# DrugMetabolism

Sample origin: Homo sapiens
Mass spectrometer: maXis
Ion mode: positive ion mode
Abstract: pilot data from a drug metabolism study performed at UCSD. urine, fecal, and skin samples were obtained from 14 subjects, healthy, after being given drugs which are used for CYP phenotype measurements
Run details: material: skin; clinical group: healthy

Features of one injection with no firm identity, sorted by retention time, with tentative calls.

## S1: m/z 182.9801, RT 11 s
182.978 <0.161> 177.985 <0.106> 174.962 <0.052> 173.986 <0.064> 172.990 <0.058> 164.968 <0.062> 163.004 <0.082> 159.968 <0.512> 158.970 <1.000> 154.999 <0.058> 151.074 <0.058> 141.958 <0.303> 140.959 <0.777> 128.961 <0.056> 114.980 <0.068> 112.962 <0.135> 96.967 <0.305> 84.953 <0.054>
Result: Likely inorganic or metal-containing ion. Confidence 0.80.

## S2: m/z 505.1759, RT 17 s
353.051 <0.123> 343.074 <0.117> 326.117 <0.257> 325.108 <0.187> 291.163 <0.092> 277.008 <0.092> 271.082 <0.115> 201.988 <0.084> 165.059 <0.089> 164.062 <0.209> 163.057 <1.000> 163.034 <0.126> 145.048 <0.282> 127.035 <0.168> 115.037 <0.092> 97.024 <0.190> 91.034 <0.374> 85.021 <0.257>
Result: Mass differences fit C6H12O6 to 325.108. Likely formula C18H32O16 ([M+H]+, ion C18H33O16+). Some main peaks are unassigned, so the spectrum may be mixed.

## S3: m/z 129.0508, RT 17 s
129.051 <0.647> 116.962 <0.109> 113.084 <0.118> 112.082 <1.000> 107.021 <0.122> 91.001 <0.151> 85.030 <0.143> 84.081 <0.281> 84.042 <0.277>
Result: No confident formula. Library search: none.

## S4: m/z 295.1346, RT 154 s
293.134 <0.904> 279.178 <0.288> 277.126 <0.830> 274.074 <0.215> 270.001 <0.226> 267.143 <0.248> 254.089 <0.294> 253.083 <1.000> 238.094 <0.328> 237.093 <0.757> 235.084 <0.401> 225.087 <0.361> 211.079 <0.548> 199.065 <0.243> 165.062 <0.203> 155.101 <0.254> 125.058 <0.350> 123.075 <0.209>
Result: Best ion formula, uncertain: C19H19O3+. A better scan would help confirm this.

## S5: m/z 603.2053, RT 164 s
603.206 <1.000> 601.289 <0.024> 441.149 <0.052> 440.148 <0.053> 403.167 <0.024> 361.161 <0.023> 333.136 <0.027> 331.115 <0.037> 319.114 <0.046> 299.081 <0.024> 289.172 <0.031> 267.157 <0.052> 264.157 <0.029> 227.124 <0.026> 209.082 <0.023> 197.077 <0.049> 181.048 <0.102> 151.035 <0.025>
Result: Mass differences fit C6H10O5 to 441.149. Best ion formula, uncertain: C28H36NaO13+. Confidence 0.61.

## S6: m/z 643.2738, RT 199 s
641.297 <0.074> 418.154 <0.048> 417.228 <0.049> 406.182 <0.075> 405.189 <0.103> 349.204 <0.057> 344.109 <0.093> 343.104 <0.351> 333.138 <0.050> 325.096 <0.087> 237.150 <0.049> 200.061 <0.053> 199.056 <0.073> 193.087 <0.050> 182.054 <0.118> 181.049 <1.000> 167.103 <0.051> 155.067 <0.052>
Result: Likely formula C34H42O12 ([M+H]+, ion C34H43O12+). Class: Tannins. A better scan would help confirm this. Confidence 0.90.
Chance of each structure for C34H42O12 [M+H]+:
- COc1cc(C(=O)OCC2OC(OC(CCCCc3ccc(O)cc3)CCc3ccc(O)cc3)C(O)C(O)C2O)cc(OC)c1O (in silico) (0.11)
- none of these (0.89)

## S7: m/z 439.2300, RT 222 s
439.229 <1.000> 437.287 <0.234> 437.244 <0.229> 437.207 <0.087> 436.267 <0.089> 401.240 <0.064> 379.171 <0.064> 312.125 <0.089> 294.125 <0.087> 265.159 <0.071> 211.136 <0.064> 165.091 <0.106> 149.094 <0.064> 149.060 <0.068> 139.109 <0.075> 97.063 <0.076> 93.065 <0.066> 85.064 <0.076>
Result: No confident formula. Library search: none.

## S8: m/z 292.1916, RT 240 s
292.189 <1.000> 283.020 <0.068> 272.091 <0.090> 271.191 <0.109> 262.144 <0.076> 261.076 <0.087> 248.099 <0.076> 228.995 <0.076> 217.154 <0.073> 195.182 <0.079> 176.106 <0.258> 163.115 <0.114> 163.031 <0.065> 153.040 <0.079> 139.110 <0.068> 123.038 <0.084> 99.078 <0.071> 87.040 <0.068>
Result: Best ion formula, uncertain: C17H26NO3+. A better scan would help confirm this.
